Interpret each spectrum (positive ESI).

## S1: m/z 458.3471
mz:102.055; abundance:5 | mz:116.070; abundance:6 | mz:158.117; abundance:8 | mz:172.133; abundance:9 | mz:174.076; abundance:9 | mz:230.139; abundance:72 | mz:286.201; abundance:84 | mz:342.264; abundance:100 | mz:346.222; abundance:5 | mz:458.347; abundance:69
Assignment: Ion formula probably C25H48NO6+. This scan alone may not settle the call. Eluted at 355 s.
Peak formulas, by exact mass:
- 158.117: C8H16NO2+
- 172.133: C9H18NO2+
- 174.076: C7H12NO4+
- 230.139: C11H20NO4+
- 286.201: C15H28NO4+
- 342.264: C19H36NO4+
- 346.222: C17H32NO6+
- 458.347: C25H48NO6+ precursor

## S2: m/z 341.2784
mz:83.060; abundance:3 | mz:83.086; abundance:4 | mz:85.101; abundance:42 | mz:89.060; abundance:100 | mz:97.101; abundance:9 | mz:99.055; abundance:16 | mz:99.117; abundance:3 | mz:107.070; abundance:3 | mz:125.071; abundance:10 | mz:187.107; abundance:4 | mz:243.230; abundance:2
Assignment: Ranked ion formulas (unconfirmed): C19H37N2O3+ 0.52. The first would be C19H36N2O3 as [M+H]+. Assuming C19H37N2O3+: fragments: 125.071 C6H9N2O+, 99.055 C4H7N2O+, 97.101 C7H13+, 85.101 C6H13+. Eluted at 371 s.

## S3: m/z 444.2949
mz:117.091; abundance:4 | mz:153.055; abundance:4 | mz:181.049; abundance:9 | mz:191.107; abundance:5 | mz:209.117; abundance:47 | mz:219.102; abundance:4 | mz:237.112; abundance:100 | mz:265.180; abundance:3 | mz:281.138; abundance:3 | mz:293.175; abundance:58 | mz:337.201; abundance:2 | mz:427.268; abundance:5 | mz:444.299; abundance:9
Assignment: C23H42NO7+; most likely C23H38O7 as [M+NH4]+. No structure assigned. Eluted at 355 s.
Peak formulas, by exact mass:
- 153.055: C8H9O3+
- 181.049: C9H9O4+
- 191.107: C12H15O2+
- 209.117: C12H17O3+
- 237.112: C13H17O4+
- 427.268: C23H39O7+
- 444.299: C23H42NO7+ precursor

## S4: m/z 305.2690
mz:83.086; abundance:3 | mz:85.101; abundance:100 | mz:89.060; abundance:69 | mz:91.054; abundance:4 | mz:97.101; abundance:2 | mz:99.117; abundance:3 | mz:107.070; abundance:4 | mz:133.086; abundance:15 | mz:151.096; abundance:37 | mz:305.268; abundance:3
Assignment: [M+H]+ of C17H36O4; a weak lead is 2-[2-(2-undecoxyethoxy)ethoxy]ethanol, CCCCCCCCCCCOCCOCCOCCO or something close to it. Likely class: Organooxygen compounds. Eluted at 358 s.
Peak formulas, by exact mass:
- 85.101: C6H13+
- 151.096: C6H15O4+
- 305.268: C17H37O4+ precursor
Structure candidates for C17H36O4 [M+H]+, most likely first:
- 2-[2-(2-undecoxyethoxy)ethoxy]ethanol, CCCCCCCCCCCOCCOCCOCCO 70%
- 2-[2-[2-(8-methyldecoxy)ethoxy]ethoxy]ethanol, CCC(C)CCCCCCCOCCOCCOCCO 3%
- something else 27%

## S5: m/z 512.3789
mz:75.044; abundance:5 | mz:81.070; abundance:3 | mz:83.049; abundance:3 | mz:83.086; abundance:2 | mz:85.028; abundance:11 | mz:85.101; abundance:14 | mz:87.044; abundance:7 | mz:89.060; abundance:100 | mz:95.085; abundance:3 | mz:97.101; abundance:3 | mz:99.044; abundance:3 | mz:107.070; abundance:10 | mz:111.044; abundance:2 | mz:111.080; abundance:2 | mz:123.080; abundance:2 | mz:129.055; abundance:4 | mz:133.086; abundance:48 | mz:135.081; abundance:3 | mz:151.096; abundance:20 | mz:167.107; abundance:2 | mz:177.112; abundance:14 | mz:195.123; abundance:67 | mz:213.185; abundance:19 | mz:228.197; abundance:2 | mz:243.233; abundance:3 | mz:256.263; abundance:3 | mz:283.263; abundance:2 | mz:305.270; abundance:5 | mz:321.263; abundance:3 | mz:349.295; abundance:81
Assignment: C25H54NO9+; most likely C25H50O9 as [M+NH4]+. No structure assigned. Eluted at 356 s.
Peak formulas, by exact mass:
- 75.044: C3H7O2+
- 85.028: C4H5O2+
- 85.101: C6H13+
- 87.044: C4H7O2+
- 89.060: C4H9O2+
- 107.070: C4H11O3+
- 133.086: C6H13O3+
- 151.096: C6H15O4+
- 177.112: C8H17O4+
- 195.123: C8H19O5+
- 213.185: C13H25O2+
- 305.270: C17H37O4+
- 349.295: C19H41O5+

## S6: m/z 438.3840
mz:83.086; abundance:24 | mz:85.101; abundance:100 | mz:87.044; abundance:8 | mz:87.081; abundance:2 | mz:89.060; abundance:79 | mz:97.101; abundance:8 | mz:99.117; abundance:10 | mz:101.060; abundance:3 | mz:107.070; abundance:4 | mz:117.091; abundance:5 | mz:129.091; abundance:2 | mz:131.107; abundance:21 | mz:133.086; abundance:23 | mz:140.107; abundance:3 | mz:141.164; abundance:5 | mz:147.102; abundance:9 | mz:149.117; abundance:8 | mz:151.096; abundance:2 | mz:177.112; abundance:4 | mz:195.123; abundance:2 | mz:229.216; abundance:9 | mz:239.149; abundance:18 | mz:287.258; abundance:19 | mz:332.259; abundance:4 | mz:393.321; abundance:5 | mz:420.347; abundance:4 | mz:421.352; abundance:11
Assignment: Fragments with one fitting formula: 149.117 C7H17O3+, 147.102 C7H15O3+, 141.164 C10H21+, 133.086 C6H13O3+, 131.107 C7H15O2+, 117.091 C6H13O2+, 99.117 C7H15+, 97.101 C7H13+, 89.060 C4H9O2+, 87.044 C4H7O2+, 85.101 C6H13+, 83.086 C6H11+. Often a marker: 133.086 (polyethylene glycol unit), 89.060 (polyethylene glycol unit); isomers are possible. Eluted at 374 s.

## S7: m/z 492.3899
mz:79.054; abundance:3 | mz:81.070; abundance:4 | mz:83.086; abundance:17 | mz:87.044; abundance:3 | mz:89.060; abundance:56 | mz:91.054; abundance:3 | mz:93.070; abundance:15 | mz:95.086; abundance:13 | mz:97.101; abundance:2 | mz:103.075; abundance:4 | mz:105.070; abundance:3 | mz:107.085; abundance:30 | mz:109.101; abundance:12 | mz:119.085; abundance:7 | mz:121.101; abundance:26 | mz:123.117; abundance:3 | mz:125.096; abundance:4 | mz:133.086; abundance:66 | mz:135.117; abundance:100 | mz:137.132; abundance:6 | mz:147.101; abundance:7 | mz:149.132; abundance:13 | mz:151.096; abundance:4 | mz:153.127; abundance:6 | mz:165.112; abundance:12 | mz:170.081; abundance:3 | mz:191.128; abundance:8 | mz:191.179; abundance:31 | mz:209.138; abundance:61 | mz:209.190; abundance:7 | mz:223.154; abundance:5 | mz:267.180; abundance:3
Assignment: C26H54NO7+; most likely C26H50O7 as [M+NH4]+. No structure assigned. Eluted at 356 s.
Peak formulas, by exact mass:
- 83.086: C6H11+
- 93.070: C7H9+
- 95.086: C7H11+
- 103.075: C5H11O2+
- 107.085: C8H11+
- 109.101: C8H13+
- 119.085: C9H11+
- 121.101: C9H13+
- 135.117: C10H15+
- 137.132: C10H17+
- 147.101: C7H15O3+
- 149.132: C11H17+
- 153.127: C10H17O+
- 165.112: C7H17O4+
- 191.128: C9H19O4+
- 191.179: C14H23+
- 209.138: C9H21O5+
- 209.190: C14H25O+
- 223.154: C10H23O5+

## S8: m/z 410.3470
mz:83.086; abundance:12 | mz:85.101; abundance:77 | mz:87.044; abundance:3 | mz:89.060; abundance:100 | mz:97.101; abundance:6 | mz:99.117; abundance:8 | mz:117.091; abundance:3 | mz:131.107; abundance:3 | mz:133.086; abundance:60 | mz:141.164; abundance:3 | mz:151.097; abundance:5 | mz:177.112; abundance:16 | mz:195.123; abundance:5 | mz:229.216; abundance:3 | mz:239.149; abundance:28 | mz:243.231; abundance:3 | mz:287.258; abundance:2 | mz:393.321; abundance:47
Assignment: [M+NH4]+ of C21H44O6; a weak lead is 2-[2-[2-[2-(2-undecoxyethoxy)ethoxy]ethoxy]ethoxy]ethanol, CCCCCCCCCCCOCCOCCOCCOCCOCCO or something close to it. Likely class: Organooxygen compounds. Eluted at 359 s.
Peak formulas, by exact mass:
- 83.086: C6H11+
- 85.101: C6H13+
- 97.101: C7H13+
- 99.117: C7H15+
- 151.097: C6H15O4+
- 195.123: C8H19O5+
- 239.149: C10H23O6+
- 393.321: C21H45O6+
Structure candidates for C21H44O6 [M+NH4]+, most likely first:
- 2-[2-[2-[2-(2-undecoxyethoxy)ethoxy]ethoxy]ethoxy]ethanol, CCCCCCCCCCCOCCOCCOCCOCCOCCO 65%
- CC(C)CCCCCCCCOCCOCCOCCOCCOCCO 5%
- something else 30%

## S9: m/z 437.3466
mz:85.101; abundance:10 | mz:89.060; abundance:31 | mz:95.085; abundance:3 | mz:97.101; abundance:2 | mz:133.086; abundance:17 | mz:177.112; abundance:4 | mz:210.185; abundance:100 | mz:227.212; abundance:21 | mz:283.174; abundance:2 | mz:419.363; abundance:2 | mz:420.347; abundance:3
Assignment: Composition C23H49O7+; not identified further. This ion alone may not settle the call. Much of the strong signal is not assigned to this ion. Eluted at 364 s.

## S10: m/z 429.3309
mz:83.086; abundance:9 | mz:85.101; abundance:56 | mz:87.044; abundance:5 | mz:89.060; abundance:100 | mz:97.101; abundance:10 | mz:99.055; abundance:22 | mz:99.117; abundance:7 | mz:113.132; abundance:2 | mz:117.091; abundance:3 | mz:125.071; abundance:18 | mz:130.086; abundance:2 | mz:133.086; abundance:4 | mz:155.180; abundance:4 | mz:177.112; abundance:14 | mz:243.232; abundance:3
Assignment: Ranked ion formulas (unconfirmed): C23H45N2O5+ 0.50. The first would be C23H44N2O5 as [M+H]+. Assuming C23H45N2O5+: peaks explained: 155.180 C11H23+, 125.071 C6H9N2O+, 99.117 C7H15+, 99.055 C4H7N2O+, 97.101 C7H13+, 87.044 C4H7O2+, 85.101 C6H13+, 83.086 C6H11+. Eluted at 371 s.

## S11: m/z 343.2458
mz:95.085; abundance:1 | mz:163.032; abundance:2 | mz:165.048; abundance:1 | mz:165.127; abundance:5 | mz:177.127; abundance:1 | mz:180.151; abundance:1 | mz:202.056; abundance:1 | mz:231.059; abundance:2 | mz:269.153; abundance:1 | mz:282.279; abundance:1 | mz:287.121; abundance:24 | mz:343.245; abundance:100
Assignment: Composition C17H36NaO5+; not identified further. This ion alone may not settle the call. Eluted at 353 s.

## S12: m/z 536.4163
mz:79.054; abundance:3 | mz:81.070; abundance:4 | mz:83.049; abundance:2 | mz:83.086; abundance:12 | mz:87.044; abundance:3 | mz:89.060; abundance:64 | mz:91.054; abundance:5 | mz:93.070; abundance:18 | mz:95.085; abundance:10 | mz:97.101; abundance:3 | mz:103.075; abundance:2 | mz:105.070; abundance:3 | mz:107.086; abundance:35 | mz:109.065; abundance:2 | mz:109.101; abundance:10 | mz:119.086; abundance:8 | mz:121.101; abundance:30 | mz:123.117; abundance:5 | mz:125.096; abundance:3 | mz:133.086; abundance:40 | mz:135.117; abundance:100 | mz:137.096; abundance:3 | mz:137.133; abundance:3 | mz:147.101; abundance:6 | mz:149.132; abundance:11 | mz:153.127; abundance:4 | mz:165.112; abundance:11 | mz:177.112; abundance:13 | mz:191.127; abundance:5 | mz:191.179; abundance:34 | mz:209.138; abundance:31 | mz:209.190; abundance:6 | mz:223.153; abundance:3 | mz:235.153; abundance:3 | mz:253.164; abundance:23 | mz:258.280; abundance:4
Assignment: Ranked ion formulas (unconfirmed): C28H58NO8+ 0.75. The first would be C28H54O8 as [M+NH4]+. Assuming C28H58NO8+: assigned ions: 253.164 C11H25O6+, 209.190 C14H25O+, 209.138 C9H21O5+, 191.179 C14H23+, 191.127 C9H19O4+, 165.112 C7H17O4+, 153.127 C10H17O+, 149.132 C11H17+, 147.101 C7H15O3+, 135.117 C10H15+, 123.117 C9H15+, 121.101 C9H13+, 119.086 C9H11+, 109.101 C8H13+, 107.086 C8H11+, 95.085 C7H11+, 93.070 C7H9+, 91.054 C7H7+, 83.086 C6H11+. Eluted at 354 s.

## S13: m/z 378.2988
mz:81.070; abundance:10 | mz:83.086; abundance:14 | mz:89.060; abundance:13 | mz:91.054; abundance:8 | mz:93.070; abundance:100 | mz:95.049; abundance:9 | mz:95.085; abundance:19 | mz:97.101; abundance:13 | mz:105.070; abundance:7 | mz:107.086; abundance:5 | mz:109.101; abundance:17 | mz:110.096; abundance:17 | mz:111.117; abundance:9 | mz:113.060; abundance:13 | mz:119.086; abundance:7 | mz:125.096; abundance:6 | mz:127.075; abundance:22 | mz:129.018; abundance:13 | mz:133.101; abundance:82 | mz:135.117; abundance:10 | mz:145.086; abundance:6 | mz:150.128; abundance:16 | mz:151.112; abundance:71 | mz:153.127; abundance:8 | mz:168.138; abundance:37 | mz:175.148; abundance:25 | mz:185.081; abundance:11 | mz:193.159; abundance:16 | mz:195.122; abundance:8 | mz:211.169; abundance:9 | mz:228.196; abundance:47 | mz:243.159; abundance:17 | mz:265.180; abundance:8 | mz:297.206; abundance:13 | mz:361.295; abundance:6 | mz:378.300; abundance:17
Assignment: Fragments with one fitting formula: 168.138 C10H18NO+, 151.112 C10H15O+, 150.128 C10H16N+, 145.086 C7H13O3+, 135.117 C10H15+, 133.101 C10H13+, 127.075 C7H11O2+, 125.096 C8H13O+, 119.086 C9H11+, 113.060 C6H9O2+, 111.117 C8H15+, 110.096 C7H12N+, 109.101 C8H13+, 107.086 C8H11+, 105.070 C8H9+, 97.101 C7H13+, 95.085 C7H11+, 95.049 C6H7O+, 93.070 C7H9+, 91.054 C7H7+, 89.060 C4H9O2+, 83.086 C6H11+, 81.070 C6H9+. Ranked ion formulas (unconfirmed): C23H40NO3+ 0.30. Eluted at 362 s.

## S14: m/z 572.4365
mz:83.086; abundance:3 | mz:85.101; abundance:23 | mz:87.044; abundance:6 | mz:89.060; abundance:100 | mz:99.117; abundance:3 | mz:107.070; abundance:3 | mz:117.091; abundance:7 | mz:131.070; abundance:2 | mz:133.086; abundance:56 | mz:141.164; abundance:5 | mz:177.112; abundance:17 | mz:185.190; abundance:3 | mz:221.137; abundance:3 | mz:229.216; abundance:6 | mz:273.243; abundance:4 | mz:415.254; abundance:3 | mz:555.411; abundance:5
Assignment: [M+NH4]+ of C28H58O10; a weak lead is CCCCCCCCCCOCCOCCOCCOCCOCCOCCOCCOCCOCCO or something close to it. Likely class: Organooxygen compounds. Eluted at 358 s.
Peak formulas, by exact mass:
- 85.101: C6H13+
- 87.044: C4H7O2+
- 89.060: C4H9O2+
- 117.091: C6H13O2+
- 133.086: C6H13O3+
- 141.164: C10H21+
- 177.112: C8H17O4+
- 229.216: C14H29O2+
- 555.411: C28H59O10+
Structure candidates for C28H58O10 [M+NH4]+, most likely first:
- CCCCCCCCCCOCCOCCOCCOCCOCCOCCOCCOCCOCCO 52%
- CC(C)CCCCCCCOCCOCCOCCOCCOCCOCCOCCOCCOCCO 4%
- something else 44%

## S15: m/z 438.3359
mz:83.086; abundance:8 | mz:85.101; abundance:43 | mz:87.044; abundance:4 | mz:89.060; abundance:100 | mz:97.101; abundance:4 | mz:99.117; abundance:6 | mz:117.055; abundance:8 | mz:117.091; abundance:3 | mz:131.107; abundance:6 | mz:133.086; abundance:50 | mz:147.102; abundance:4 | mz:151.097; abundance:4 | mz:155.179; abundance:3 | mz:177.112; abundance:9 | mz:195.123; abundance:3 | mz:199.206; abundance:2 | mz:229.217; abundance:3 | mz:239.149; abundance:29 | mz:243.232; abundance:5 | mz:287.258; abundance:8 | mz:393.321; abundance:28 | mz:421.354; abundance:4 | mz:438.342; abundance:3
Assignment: Fragments with one fitting formula: 133.086 C6H13O3+, 131.107 C7H15O2+, 117.055 C5H9O3+, 99.117 C7H15+, 89.060 C4H9O2+, 85.101 C6H13+, 83.086 C6H11+. Often a marker: 133.086 (polyethylene glycol unit), 89.060 (polyethylene glycol unit); isomers are possible. Eluted at 377 s.

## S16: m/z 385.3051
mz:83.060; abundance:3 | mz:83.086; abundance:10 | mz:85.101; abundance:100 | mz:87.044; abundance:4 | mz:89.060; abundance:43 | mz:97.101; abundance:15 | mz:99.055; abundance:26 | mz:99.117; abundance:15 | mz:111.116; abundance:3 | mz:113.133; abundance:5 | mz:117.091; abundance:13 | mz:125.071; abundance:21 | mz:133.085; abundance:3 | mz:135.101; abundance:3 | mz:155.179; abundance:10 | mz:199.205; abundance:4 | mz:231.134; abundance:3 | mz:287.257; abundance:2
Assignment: Ranked ion formulas (unconfirmed): C21H41N2O4+ 0.86. The first would be C21H40N2O4 as [M+H]+. Assuming C21H41N2O4+: main product ions: 199.205 C13H27O+, 155.179 C11H23+, 125.071 C6H9N2O+, 117.091 C6H13O2+, 113.133 C8H17+, 99.117 C7H15+, 99.055 C4H7N2O+, 97.101 C7H13+, 87.044 C4H7O2+, 85.101 C6H13+, 83.086 C6H11+. Eluted at 371 s.

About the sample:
Source given for the study: environmental samples
Instrument: Q Exactive
This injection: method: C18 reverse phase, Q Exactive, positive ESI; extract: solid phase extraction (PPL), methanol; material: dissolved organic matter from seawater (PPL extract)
Project: Lab ETNP 2017 and 2018
